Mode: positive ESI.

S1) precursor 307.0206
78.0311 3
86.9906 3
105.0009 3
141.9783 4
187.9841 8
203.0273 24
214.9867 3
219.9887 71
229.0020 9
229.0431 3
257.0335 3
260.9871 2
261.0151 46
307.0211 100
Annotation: [M+H]+ of C13H10N2O3S2; best candidate, uncertain: O=C(O)C1CSC(c2csc(-c3ccccc3O)n2)=N1. Class: Carboxylic acids and derivatives. tR 444 s.
Assigned peaks: 105.0009 C3H5O2S+; 141.9783 C5H4NS2+ (loss of C8H7NO3); 187.9841 C6H6NO2S2+ (loss of C7H5NO); 203.0273 C10H7N2OS+ (loss of C3H4O2S); 219.9887 C10H6NOS2+ (loss of C3H5NO2); 229.0020 C12H7NS2+•; 229.0431 C12H9N2OS+ (loss of CH2O2S); 261.0151 C12H9N2OS2+ (loss of CH2O2); 307.0211 precursor
Chance of each structure for C13H10N2O3S2 [M+H]+: O=C(O)C1CSC(c2csc(-c3ccccc3O)n2)=N1 53%; C=COc1ccc2nc(C3=NC(C(=O)O)CS3)sc2c1 6%; O=C(O)C1CSC(C=Cc2nc3ccc(O)cc3s2)=N1 3%; none of these 38%

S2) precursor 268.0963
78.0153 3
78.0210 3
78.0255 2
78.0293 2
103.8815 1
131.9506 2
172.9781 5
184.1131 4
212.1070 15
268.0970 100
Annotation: Ion formula probably C16H14NO3+. tR 450 s.
Assigned peaks: 184.1131 C13H14N+ (loss of C3O3); 212.1070 C14H14NO+ (loss of C2O2); 268.0970 precursor
Chance of each structure for C16H15NO4 [M+H-H2O]+: Coumarin 343, O=C(O)c1cc2cc3c4c(c2oc1=O)CCCN4CCC3 30%; none of these 70%

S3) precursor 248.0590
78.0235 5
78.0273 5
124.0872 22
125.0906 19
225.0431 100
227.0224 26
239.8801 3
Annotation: Likely siloxane background ion. tR 481 s.

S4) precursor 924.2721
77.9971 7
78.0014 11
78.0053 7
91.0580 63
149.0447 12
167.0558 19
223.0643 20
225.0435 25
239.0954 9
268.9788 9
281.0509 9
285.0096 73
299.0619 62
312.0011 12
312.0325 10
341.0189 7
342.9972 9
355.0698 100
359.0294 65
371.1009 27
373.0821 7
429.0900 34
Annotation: Likely siloxane background ion. tR 503 s.

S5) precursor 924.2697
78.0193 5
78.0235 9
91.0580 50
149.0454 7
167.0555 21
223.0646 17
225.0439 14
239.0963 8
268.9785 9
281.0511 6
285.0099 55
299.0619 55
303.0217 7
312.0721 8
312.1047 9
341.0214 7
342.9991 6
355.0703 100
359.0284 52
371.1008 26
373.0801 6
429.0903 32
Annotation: Likely siloxane background ion. tR 504 s.

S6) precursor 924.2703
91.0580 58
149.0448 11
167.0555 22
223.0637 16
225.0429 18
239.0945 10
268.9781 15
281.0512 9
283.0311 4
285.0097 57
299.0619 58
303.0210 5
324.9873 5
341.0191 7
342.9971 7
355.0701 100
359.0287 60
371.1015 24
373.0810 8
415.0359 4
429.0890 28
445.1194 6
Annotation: Likely siloxane background ion. tR 514 s.

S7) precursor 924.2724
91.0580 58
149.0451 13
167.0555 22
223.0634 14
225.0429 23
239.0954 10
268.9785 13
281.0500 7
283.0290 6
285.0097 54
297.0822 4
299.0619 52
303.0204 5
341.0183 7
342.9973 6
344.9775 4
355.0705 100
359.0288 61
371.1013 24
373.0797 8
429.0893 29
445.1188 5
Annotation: Likely siloxane background ion. tR 519 s.

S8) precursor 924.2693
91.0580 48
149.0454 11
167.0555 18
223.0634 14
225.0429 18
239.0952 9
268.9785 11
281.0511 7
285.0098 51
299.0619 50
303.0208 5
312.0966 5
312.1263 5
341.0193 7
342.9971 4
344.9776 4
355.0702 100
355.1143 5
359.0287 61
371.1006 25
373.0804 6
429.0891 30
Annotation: Likely siloxane background ion. tR 519 s.

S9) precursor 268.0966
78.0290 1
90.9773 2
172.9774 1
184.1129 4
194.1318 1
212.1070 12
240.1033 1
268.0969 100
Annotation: The ion is C16H14NO3+. tR 523 s.
Assigned peaks: 184.1129 C13H14N+ (loss of C3O3); 212.1070 C14H14NO+ (loss of C2O2); 240.1033 C15H14NO2+ (loss of CO); 268.0969 precursor
Chance of each structure: Coumarin 343, O=C(O)c1cc2cc3c4c(c2oc1=O)CCCN4CCC3 as [M+H-H2O]+ 30%; Cc1cc(=O)oc2c1c(=O)n1c3c(cccc23)CCC1 as [M+H]+ 4%; none of these 66%

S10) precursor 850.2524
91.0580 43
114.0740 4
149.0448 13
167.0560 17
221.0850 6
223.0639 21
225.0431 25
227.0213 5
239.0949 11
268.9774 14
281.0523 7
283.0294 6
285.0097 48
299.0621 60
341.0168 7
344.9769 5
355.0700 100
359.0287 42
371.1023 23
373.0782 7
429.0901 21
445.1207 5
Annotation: Likely siloxane background ion. tR 528 s.

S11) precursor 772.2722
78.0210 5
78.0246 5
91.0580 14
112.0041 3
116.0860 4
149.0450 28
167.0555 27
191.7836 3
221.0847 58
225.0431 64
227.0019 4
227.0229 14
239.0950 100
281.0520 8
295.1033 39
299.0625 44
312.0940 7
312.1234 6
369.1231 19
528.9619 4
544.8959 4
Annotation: Likely siloxane background ion. tR 530 s.

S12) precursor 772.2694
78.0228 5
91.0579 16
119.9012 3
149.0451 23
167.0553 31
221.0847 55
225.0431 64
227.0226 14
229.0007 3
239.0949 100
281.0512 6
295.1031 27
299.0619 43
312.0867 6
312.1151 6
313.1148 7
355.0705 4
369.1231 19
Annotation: Likely siloxane background ion. tR 530 s.

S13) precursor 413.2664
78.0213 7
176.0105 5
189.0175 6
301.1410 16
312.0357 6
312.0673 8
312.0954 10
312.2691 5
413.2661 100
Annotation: Tentatively Dioctyl Phthalate, CCCCCCCCOC(=O)c1ccccc1C(=O)OCCCCCCCC or a related isomer (C24H38O4, [M+Na]+). tR 532 s.

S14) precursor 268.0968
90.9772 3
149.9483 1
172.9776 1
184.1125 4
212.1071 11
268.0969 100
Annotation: The ion is C16H14NO3+. tR 539 s.
Assigned peaks: 184.1125 C13H14N+ (loss of C3O3); 212.1071 C14H14NO+ (loss of C2O2); 268.0969 precursor
Chance of each structure: Coumarin 343, O=C(O)c1cc2cc3c4c(c2oc1=O)CCCN4CCC3 as [M+H-H2O]+ 30%; 1-(4-methoxyphenyl)-4-phenylazetidine-2,3-dione, COc1ccc(N2C(=O)C(=O)C2c2ccccc2)cc1 as [M+H]+ 4%; none of these 66%

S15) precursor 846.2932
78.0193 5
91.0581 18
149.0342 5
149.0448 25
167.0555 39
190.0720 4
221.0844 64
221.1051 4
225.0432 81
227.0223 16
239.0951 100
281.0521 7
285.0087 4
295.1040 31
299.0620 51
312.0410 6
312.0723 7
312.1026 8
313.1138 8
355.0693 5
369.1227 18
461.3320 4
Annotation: Likely siloxane background ion. tR 539 s.

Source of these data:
Instrument: Q Exactive
Sample metadata: run type: pooled QC
Dataset: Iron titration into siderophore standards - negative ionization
